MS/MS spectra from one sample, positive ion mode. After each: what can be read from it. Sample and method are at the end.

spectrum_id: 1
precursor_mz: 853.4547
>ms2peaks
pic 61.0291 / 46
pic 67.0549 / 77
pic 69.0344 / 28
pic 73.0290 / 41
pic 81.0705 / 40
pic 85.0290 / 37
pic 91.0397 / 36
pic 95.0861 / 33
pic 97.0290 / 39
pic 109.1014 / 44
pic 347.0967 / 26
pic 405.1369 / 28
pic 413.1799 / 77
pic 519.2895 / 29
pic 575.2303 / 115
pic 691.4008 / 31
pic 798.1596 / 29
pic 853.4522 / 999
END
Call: Ion C42H70NaO16+, likely [M+Na]+ of C42H70O16; structure open. Energy setting: 27.5.
Peak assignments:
- 61.0291 C2H5O2+
- 67.0549 C5H7+
- 69.0344 C4H5O+
- 73.0290 C3H5O2+
- 81.0705 C6H9+
- 85.0290 C4H5O2+
- 91.0397 C3H7O3+
- 95.0861 C7H11+
- 97.0290 C5H5O2+
- 109.1014 C8H13+
- 347.0967 C14H19O10+
- 405.1369 C15H26NaO11+
- 575.2303 C24H40NaO14+
- 853.4522 C42H70NaO16+ precursor

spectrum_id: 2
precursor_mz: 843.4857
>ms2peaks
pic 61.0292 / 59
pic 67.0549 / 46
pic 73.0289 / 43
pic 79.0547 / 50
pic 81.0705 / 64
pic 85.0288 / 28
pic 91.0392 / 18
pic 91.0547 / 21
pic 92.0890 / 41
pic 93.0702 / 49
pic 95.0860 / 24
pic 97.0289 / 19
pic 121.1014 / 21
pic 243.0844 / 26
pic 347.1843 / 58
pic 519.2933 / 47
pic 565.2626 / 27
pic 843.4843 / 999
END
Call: By mass alone: 121.1014 C9H13+, 97.0289 C5H5O2+, 95.0860 C7H11+, 93.0702 C7H9+, 91.0547 C7H7+, 91.0392 C3H7O3+, 85.0288 C4H5O2+, 79.0547 C6H7+, 73.0289 C3H5O2+. Often a marker: 91.0547 (benzyl or tropylium); isomers are possible. Energy setting: 27.5.

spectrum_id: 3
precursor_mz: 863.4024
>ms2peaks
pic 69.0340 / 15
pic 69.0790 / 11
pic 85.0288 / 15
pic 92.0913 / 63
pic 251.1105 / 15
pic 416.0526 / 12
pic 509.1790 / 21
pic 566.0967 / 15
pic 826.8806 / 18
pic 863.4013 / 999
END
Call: Best ion formula, uncertain: C42H64NaO17+. Energy setting: 27.5.

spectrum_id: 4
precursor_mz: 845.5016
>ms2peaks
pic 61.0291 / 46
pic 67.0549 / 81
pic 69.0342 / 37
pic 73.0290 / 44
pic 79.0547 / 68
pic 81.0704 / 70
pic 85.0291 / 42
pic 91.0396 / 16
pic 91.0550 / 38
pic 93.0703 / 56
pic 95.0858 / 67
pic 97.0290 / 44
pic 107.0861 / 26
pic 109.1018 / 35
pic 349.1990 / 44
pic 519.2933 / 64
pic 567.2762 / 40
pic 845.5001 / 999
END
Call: By mass alone: 107.0861 C8H11+, 97.0290 C5H5O2+, 95.0858 C7H11+, 93.0703 C7H9+, 91.0396 C3H7O3+, 81.0704 C6H9+, 79.0547 C6H7+. Energy setting: 27.5.

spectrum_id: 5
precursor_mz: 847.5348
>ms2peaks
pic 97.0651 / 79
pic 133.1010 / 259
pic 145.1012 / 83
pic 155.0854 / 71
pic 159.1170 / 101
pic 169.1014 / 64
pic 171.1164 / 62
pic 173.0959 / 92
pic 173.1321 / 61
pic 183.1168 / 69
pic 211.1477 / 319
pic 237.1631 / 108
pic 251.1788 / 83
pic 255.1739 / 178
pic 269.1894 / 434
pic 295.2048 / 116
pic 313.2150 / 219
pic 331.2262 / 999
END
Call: By mass alone: 173.1321 C13H17+, 171.1164 C13H15+, 169.1014 C13H13+, 159.1170 C12H15+, 155.0854 C12H11+, 145.1012 C11H13+, 133.1010 C10H13+, 97.0651 C6H9O+. Energy setting: 27.5.

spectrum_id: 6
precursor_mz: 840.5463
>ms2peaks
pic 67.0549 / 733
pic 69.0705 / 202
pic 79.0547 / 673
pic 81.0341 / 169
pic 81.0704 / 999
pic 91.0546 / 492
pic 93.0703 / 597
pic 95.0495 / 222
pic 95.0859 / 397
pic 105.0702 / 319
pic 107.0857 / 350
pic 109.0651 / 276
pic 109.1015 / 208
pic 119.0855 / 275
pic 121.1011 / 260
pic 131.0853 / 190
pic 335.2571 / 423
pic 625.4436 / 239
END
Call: By mass alone: 131.0853 C10H11+, 121.1011 C9H13+, 119.0855 C9H11+, 109.1015 C8H13+, 109.0651 C7H9O+, 107.0857 C8H11+, 105.0702 C8H9+, 95.0859 C7H11+, 95.0495 C6H7O+, 93.0703 C7H9+, 91.0546 C7H7+, 81.0704 C6H9+, 81.0341 C5H5O+, 79.0547 C6H7+. Often a marker: 91.0546 (benzyl or tropylium); isomers are possible. Energy setting: 27.5.

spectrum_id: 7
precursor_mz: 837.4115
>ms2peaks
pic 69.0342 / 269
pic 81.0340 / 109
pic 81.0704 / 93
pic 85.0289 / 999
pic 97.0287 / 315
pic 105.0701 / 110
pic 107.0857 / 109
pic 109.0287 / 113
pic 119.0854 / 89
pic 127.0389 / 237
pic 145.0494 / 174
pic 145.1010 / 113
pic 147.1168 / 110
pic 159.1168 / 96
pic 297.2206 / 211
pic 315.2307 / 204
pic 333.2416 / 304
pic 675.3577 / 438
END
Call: Best ion formula, uncertain: C39H65O19+. Energy setting: 27.5.
Peak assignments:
- 69.0342 C4H5O+
- 81.0340 C5H5O+
- 81.0704 C6H9+
- 85.0289 C4H5O2+
- 97.0287 C5H5O2+
- 105.0701 C8H9+
- 107.0857 C8H11+
- 109.0287 C6H5O2+
- 119.0854 C9H11+
- 127.0389 C6H7O3+
- 145.0494 C6H9O4+
- 145.1010 C11H13+
- 147.1168 C11H15+
- 159.1168 C12H15+
- 297.2206 C21H29O+
- 333.2416 C21H33O3+
- 675.3577 C33H55O14+

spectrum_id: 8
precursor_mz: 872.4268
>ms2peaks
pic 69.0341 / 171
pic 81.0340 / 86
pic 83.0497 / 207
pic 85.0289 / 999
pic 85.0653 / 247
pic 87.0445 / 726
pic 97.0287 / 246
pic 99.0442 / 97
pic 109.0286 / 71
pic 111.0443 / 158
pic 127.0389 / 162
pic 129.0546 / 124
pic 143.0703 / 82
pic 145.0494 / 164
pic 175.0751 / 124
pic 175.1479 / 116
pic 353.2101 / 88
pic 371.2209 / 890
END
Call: [M+NH4]+ of C42H62O18; a weak lead is COC1C(O)C(OC2CCC3(C)C(CCC45OC46CC=C(C4=CC(=O)OC4)C6(C)CCC35)C2)OC(C)C1OC1OC(COC2OC(CO)C(O)C(O)C2O)C(O)C(O)C1O or something close to it. Energy setting: 27.5.
Peak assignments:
- 69.0341 C4H5O+
- 81.0340 C5H5O+
- 83.0497 C5H7O+
- 85.0289 C4H5O2+
- 85.0653 C5H9O+
- 87.0445 C4H7O2+
- 97.0287 C5H5O2+
- 99.0442 C5H7O2+
- 109.0286 C6H5O2+
- 111.0443 C6H7O2+
- 127.0389 C6H7O3+
- 129.0546 C6H9O3+
- 143.0703 C7H11O3+
- 145.0494 C6H9O4+
- 175.0751 C11H11O2+
- 175.1479 C13H19+
- 371.2209 C23H31O4+
Possible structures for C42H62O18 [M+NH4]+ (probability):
- COC1C(O)C(OC2CCC3(C)C(CCC45OC46CC=C(C4=CC(=O)OC4)C6(C)CCC35)C2)OC(C)C1OC1OC(COC2OC(CO)C(O)C(O)C2O)C(O)C(O)C1O: 28%
- something else: 72%

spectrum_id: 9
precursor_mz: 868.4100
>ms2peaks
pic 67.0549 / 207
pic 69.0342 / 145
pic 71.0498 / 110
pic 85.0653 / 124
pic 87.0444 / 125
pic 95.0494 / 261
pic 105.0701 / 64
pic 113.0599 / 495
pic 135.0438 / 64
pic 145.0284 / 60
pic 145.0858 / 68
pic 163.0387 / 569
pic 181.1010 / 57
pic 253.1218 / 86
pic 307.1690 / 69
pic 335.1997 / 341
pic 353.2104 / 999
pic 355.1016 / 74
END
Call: By mass alone: 145.0858 C7H13O3+, 113.0599 C6H9O2+, 105.0701 C8H9+, 95.0494 C6H7O+, 87.0444 C4H7O2+, 85.0653 C5H9O+. Energy setting: 27.5.

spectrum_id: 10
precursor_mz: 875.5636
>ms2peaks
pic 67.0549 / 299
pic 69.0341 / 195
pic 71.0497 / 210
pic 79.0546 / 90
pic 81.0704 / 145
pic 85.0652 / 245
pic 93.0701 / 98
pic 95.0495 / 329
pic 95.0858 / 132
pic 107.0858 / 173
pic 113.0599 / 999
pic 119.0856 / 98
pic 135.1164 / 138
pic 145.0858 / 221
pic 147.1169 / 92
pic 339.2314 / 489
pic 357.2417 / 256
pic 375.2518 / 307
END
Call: By mass alone: 147.1169 C11H15+, 145.0858 C7H13O3+, 135.1164 C10H15+, 119.0856 C9H11+, 113.0599 C6H9O2+, 107.0858 C8H11+, 95.0858 C7H11+, 95.0495 C6H7O+, 93.0701 C7H9+, 85.0652 C5H9O+, 81.0704 C6H9+, 79.0546 C6H7+, 71.0497 C4H7O+, 69.0341 C4H5O+. Energy setting: 27.5.

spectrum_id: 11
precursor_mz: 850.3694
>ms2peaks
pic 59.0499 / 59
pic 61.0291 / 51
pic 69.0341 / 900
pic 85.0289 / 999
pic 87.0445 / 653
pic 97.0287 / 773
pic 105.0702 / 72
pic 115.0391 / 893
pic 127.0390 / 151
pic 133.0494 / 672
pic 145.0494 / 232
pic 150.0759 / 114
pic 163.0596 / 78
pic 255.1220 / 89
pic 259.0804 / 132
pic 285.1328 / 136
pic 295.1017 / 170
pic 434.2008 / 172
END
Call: By mass alone: 133.0494 C5H9O4+, 127.0390 C6H7O3+, 115.0391 C5H7O3+, 105.0702 C8H9+, 97.0287 C5H5O2+, 87.0445 C4H7O2+, 85.0289 C4H5O2+. Energy setting: 27.5.

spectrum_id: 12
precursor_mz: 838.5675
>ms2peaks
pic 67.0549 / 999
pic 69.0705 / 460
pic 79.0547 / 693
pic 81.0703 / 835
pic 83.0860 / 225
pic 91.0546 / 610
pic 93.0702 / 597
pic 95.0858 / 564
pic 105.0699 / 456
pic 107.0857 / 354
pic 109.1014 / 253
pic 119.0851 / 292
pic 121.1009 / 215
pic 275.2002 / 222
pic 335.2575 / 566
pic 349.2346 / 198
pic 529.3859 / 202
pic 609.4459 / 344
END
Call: By mass alone: 121.1009 C9H13+, 119.0851 C9H11+, 109.1014 C8H13+, 107.0857 C8H11+, 105.0699 C8H9+, 95.0858 C7H11+, 93.0702 C7H9+, 91.0546 C7H7+, 83.0860 C6H11+, 81.0703 C6H9+, 79.0547 C6H7+. Often a marker: 91.0546 (benzyl or tropylium); isomers are possible. Energy setting: 27.5.

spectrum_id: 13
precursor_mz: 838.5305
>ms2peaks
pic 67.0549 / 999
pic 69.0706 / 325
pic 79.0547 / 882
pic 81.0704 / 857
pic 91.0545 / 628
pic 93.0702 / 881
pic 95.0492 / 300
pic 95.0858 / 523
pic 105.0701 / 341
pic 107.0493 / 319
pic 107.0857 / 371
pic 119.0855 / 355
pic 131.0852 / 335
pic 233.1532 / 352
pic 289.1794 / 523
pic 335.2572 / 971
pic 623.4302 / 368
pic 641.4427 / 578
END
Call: By mass alone: 131.0852 C10H11+, 119.0855 C9H11+, 107.0857 C8H11+, 107.0493 C7H7O+, 105.0701 C8H9+, 95.0858 C7H11+, 95.0492 C6H7O+, 93.0702 C7H9+, 91.0545 C7H7+, 81.0704 C6H9+, 79.0547 C6H7+. Often a marker: 91.0545 (benzyl or tropylium); isomers are possible. Energy setting: 27.5.

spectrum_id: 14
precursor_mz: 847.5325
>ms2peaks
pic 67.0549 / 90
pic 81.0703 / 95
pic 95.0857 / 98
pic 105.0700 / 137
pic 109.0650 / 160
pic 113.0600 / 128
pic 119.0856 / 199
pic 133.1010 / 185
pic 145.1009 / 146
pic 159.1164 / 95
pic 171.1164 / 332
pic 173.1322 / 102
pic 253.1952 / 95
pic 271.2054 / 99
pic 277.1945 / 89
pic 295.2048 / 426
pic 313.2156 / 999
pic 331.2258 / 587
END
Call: By mass alone: 173.1322 C13H17+, 171.1164 C13H15+, 159.1164 C12H15+, 145.1009 C11H13+, 133.1010 C10H13+, 119.0856 C9H11+, 113.0600 C6H9O2+, 109.0650 C7H9O+, 105.0700 C8H9+, 95.0857 C7H11+, 81.0703 C6H9+. Energy setting: 27.5.

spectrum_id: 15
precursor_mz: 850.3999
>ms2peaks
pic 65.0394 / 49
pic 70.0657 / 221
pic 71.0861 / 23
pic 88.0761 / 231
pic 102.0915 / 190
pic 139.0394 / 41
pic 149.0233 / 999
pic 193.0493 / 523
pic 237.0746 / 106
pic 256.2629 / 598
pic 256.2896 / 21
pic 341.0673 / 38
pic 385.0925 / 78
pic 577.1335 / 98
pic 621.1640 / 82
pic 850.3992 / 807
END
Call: By mass alone: 102.0915 C5H12NO+, 88.0761 C4H10NO+, 70.0657 C4H8N+. Often a marker: 70.0657 (proline immonium); isomers are possible. Energy setting: 27.5.

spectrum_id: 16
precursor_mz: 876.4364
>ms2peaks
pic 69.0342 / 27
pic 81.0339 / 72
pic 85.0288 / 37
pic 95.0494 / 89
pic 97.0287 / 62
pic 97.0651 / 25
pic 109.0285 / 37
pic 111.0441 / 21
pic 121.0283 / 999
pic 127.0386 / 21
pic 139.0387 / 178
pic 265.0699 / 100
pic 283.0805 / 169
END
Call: Best ion formula, uncertain: C45H66NO16+. Energy setting: 27.5.
Peak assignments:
- 81.0339 C5H5O+
- 95.0494 C6H7O+
- 97.0287 C5H5O2+
- 121.0283 C7H5O2+
- 139.0387 C7H7O3+
- 265.0699 C13H13O6+
- 283.0805 C13H15O7+

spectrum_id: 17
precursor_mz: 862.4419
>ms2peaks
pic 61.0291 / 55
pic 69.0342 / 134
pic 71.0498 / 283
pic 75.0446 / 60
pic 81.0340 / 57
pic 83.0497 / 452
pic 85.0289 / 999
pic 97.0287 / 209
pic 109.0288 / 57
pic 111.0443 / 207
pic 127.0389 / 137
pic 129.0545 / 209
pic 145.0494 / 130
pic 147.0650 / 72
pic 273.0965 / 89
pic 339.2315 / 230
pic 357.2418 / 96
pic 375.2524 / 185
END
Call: [M+NH4]+ of C41H64O18; a weak lead is CC1OC(OC2CCC3(C)C(CCC4C3CCC3(C)C(C5=CC(=O)OC5)CCC43O)C2)C(O)C(O)C1OC1OC(COC2OC(CO)C(O)C(O)C2O)C(O)C(O)C1O or something close to it. Energy setting: 27.5.
Peak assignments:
- 61.0291 C2H5O2+
- 69.0342 C4H5O+
- 71.0498 C4H7O+
- 75.0446 C3H7O2+
- 81.0340 C5H5O+
- 83.0497 C5H7O+
- 85.0289 C4H5O2+
- 97.0287 C5H5O2+
- 109.0288 C6H5O2+
- 111.0443 C6H7O2+
- 127.0389 C6H7O3+
- 129.0545 C6H9O3+
- 145.0494 C6H9O4+
- 147.0650 C6H11O4+
- 273.0965 C12H17O7+
- 339.2315 C23H31O2+
- 357.2418 C23H33O3+
- 375.2524 C23H35O4+
Possible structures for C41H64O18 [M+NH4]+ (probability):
- CC1OC(OC2CCC3(C)C(CCC4C3CCC3(C)C(C5=CC(=O)OC5)CCC43O)C2)C(O)C(O)C1OC1OC(COC2OC(CO)C(O)C(O)C2O)C(O)C(O)C1O: 16%
- CC1OC(OC2CCC3(C)C(CCC4C3CCC3(C)C(C5=CC(=O)OC5)CCC43O)C2)C(O)C(O)C1OC1OC(CO)C(OC2OC(CO)C(O)C(O)C2O)C(O)C1O: 8%
- Evonoside, CC1OC(OC2CCC3(C)C(CCC4C3CCC3(C)C(C5=CC(=O)OC5)CCC43O)C2)C(OC2OC(CO)C(O)C(O)C2O)C(OC2OC(CO)C(O)C(O)C2O)C1O: 6%
- CC1OC(OC2CCC3(C)C(CCC4C3CCC3(C)C(C5=CC(=O)OC5)CCC43O)C2)C(OC2OC(COC3OC(CO)C(O)C(O)C3O)C(O)C(O)C2O)C(O)C1O (in silico): 3%
- something else: 67%

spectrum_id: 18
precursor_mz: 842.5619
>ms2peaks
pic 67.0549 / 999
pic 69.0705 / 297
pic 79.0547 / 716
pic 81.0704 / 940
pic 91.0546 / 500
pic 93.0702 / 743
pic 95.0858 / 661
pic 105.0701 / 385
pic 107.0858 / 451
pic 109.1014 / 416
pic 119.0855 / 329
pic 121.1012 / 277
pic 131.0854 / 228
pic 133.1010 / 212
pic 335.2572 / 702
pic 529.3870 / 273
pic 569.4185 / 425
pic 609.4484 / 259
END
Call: By mass alone: 133.1010 C10H13+, 131.0854 C10H11+, 121.1012 C9H13+, 119.0855 C9H11+, 109.1014 C8H13+, 107.0858 C8H11+, 105.0701 C8H9+, 95.0858 C7H11+, 93.0702 C7H9+, 91.0546 C7H7+, 81.0704 C6H9+, 79.0547 C6H7+. Often a marker: 91.0546 (benzyl or tropylium); isomers are possible. Energy setting: 27.5.

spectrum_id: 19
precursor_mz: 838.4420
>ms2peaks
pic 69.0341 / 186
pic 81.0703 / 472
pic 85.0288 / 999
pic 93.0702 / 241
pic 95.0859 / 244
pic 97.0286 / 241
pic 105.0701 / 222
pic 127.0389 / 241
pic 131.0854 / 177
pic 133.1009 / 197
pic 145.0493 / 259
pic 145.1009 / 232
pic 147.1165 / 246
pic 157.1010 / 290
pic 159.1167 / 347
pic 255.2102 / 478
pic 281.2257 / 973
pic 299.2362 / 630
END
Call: Best ion formula, uncertain: C39H68NO18+. Energy setting: 27.5.
Peak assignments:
- 69.0341 C4H5O+
- 81.0703 C6H9+
- 85.0288 C4H5O2+
- 93.0702 C7H9+
- 95.0859 C7H11+
- 97.0286 C5H5O2+
- 105.0701 C8H9+
- 127.0389 C6H7O3+
- 131.0854 C10H11+
- 133.1009 C10H13+
- 145.0493 C6H9O4+
- 145.1009 C11H13+
- 147.1165 C11H15+
- 157.1010 C12H13+
- 159.1167 C12H15+
- 255.2102 C19H27+
- 281.2257 C21H29+
- 299.2362 C21H31O+

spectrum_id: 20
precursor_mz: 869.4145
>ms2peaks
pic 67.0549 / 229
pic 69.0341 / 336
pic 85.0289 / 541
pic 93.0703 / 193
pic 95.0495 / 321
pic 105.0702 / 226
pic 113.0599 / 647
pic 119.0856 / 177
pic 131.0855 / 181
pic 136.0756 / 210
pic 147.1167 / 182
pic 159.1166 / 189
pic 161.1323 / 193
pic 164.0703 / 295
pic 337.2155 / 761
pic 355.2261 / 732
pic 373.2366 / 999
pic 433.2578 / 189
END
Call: By mass alone: 161.1323 C12H17+, 159.1166 C12H15+, 147.1167 C11H15+, 136.0756 C8H10NO+, 131.0855 C10H11+, 119.0856 C9H11+, 113.0599 C6H9O2+, 105.0702 C8H9+, 95.0495 C6H7O+, 93.0703 C7H9+, 85.0289 C4H5O2+. Often a marker: 136.0756 (tyrosine immonium); isomers are possible. Energy setting: 27.5.

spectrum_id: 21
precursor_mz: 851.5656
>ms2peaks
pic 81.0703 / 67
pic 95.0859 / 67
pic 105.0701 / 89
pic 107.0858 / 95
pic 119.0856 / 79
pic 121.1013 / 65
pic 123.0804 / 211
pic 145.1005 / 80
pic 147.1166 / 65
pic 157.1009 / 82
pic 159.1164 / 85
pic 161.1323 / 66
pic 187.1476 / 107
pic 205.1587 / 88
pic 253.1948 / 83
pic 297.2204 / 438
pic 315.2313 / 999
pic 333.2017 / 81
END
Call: By mass alone: 161.1323 C12H17+, 159.1164 C12H15+, 157.1009 C12H13+, 147.1166 C11H15+, 123.0804 C8H11O+, 121.1013 C9H13+, 119.0856 C9H11+, 107.0858 C8H11+, 105.0701 C8H9+, 95.0859 C7H11+, 81.0703 C6H9+. Energy setting: 27.5.

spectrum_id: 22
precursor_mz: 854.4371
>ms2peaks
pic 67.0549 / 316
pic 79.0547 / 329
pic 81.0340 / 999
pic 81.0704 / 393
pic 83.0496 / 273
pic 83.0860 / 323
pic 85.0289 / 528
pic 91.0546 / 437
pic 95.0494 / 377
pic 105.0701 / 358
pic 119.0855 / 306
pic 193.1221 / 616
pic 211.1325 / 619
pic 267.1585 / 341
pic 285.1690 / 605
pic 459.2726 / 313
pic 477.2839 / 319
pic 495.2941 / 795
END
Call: Best ion formula, uncertain: C39H68NO19+. Energy setting: 27.5.
Peak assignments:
- 67.0549 C5H7+
- 79.0547 C6H7+
- 81.0340 C5H5O+
- 81.0704 C6H9+
- 83.0496 C5H7O+
- 83.0860 C6H11+
- 85.0289 C4H5O2+
- 91.0546 C7H7+
- 95.0494 C6H7O+
- 105.0701 C8H9+
- 119.0855 C9H11+
- 193.1221 C12H17O2+
- 211.1325 C12H19O3+
- 267.1585 C15H23O4+
- 285.1690 C15H25O5+
- 477.2839 C27H41O7+
- 495.2941 C27H43O8+

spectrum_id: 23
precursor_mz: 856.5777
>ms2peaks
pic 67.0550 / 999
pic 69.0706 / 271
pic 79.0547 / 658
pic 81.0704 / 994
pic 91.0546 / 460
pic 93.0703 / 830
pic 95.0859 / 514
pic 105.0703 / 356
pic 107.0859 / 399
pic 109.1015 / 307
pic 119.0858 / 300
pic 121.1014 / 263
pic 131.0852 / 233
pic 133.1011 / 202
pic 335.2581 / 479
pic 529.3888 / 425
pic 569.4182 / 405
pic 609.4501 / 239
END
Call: By mass alone: 133.1011 C10H13+, 131.0852 C10H11+, 121.1014 C9H13+, 119.0858 C9H11+, 109.1015 C8H13+, 107.0859 C8H11+, 105.0703 C8H9+, 95.0859 C7H11+, 93.0703 C7H9+, 91.0546 C7H7+, 81.0704 C6H9+, 79.0547 C6H7+. Often a marker: 91.0546 (benzyl or tropylium); isomers are possible. Energy setting: 27.5.

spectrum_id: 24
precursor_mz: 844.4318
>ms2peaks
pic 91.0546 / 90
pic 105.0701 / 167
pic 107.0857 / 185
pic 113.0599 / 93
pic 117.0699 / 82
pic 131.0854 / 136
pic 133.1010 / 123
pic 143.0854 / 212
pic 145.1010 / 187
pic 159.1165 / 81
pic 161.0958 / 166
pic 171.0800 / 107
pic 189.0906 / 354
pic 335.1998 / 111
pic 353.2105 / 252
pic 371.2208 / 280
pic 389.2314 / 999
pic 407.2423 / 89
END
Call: Ion C41H66NO17+, likely [M+NH4]+ of C41H62O17; structure open. Energy setting: 27.5.
Peak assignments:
- 91.0546 C7H7+
- 105.0701 C8H9+
- 107.0857 C8H11+
- 113.0599 C6H9O2+
- 117.0699 C9H9+
- 131.0854 C10H11+
- 133.1010 C10H13+
- 143.0854 C11H11+
- 145.1010 C11H13+
- 159.1165 C12H15+
- 161.0958 C11H13O+
- 171.0800 C12H11O+
- 189.0906 C12H13O2+
- 335.1998 C23H27O2+
- 353.2105 C23H29O3+
- 371.2208 C23H31O4+
- 389.2314 C23H33O5+
- 407.2423 C23H35O6+

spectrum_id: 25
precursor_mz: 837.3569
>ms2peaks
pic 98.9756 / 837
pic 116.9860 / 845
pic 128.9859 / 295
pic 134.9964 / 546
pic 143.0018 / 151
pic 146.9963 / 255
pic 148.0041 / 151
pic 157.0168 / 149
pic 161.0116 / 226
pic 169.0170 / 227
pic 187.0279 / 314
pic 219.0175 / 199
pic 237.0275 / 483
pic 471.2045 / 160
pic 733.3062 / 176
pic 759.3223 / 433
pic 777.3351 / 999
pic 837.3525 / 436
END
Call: Precursor loses C2H4O2 to 777.3351. Energy setting: 27.5.

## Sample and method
Species named by the depositors: Crataegus pinnatifida
Acquired on: Q Exactive
Dataset: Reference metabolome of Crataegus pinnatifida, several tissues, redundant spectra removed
